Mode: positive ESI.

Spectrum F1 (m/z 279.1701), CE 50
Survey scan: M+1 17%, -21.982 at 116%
120.0812, 100 = C8H10N+; 70.0653, 88 = C4H8N+; 86.0963, 64 = C5H12N+; 197.1842, 41; 277.1783, 39
Annotation: Tentatively H-Ile-Phe, CCC(C)C(N)C(=O)NC(Cc1ccccc1)C(=O)O or a related isomer (C15H22N2O3, [M+H]+). Eluted at 19.3 min.
Chance of each structure for C15H22N2O3 [M+H]+: 0.26 H-Leu-Phe-OH, CC(C)CC(N)C(=O)NC(Cc1ccccc1)C(=O)O; 0.04 H-Ile-Phe, CCC(C)C(N)C(=O)NC(Cc1ccccc1)C(=O)O; 0.70 not listed

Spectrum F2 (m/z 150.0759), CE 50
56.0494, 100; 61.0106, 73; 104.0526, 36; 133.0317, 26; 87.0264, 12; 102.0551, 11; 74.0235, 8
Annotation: Likely formula C5H11NO4 ([M+H]+, ion C5H12NO4+). Much of the strong signal is not assigned to this ion. The spectrum may be mixed. Eluted at 19.3 min.

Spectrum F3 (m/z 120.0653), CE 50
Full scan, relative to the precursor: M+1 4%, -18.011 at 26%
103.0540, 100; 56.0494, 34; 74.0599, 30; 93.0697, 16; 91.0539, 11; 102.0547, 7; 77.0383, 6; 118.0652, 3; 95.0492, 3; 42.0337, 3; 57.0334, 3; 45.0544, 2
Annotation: Composition C4H10NO3+; not identified further. Eluted at 19.4 min.

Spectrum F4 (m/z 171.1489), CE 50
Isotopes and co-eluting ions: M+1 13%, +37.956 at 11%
72.0442, 100 = C3H6NO+ (loss of C6H13N); 46.0651, 88 = C2H8N+; 71.9690, 57; 41.0494, 54
Annotation: Likely formula C9H18N2O ([M+H]+, ion C9H19N2O+). Eluted at 19.4 min.

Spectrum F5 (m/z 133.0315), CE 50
87.0262, 100 = C4H7S+ (loss of CH2O2); 61.0106, 81 = C2H5S+ (loss of C3H4O2); 87.0998, 33; 133.0318, 28 = precursor; 44.9792, 27 = CHS+ (loss of C4H8O2); 58.9949, 12 = C2H3S+ (loss of C3H6O2); 86.0965, 8; 99.0293, 6; 44.0494, 6
Annotation: Likely formula C5H8O2S ([M+H]+, ion C5H9O2S+). The spectrum may be mixed. Eluted at 19.4 min.
Chance of each structure for C5H8O2S [M+H]+: 0.19 3-methylsulfanyloxolan-2-one, CSC1CCOC1=O; 0.81 not listed

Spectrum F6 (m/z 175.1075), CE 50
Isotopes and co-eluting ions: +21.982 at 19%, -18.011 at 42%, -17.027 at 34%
70.0651, 100 = C4H8N+; 84.0806, 66 = C5H10N+ (loss of C2H5NO3); 72.0807, 61 = C4H10N+; 110.1034, 52
Annotation: Likely formula C7H14N2O3 ([M+H]+, ion C7H15N2O3+). Class: Carboxylic acids and derivatives. Eluted at 19.4 min.

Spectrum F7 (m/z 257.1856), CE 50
98.0964, 100 = C6H12N+; 98.0600, 65 = C5H8NO+; 70.0651, 50 = C4H8N+; 84.0809, 13 = C5H10N+; 112.0761, 10 = C6H10NO+; 126.0548, 10 = C6H8NO2+; 123.8827, 8
Annotation: Tentative composition C13H25N2O3+. The spectrum may be mixed. Eluted at 19.4 min.

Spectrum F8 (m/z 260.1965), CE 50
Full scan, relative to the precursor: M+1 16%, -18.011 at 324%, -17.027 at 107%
84.0806, 100 = C5H10N+; 86.0967, 18 = C5H12N+; 53.9130, 18; 208.9414, 16; 66.0405, 15; 151.0452, 15
Annotation: Likely formula C12H25N3O3 ([M+H]+, ion C12H26N3O3+). A better scan would help confirm this. Eluted at 19.4 min.

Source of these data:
Species: Escherichia coli
Acquired on: Thermo Orbitrap Exploris 240
Sample metadata: strain: clinical isolate; material: culture supernatant; treatment: untreated growth control; time: 2 h; timepoint: 2h; sample source: E coli bacteria medium supernatant
Title: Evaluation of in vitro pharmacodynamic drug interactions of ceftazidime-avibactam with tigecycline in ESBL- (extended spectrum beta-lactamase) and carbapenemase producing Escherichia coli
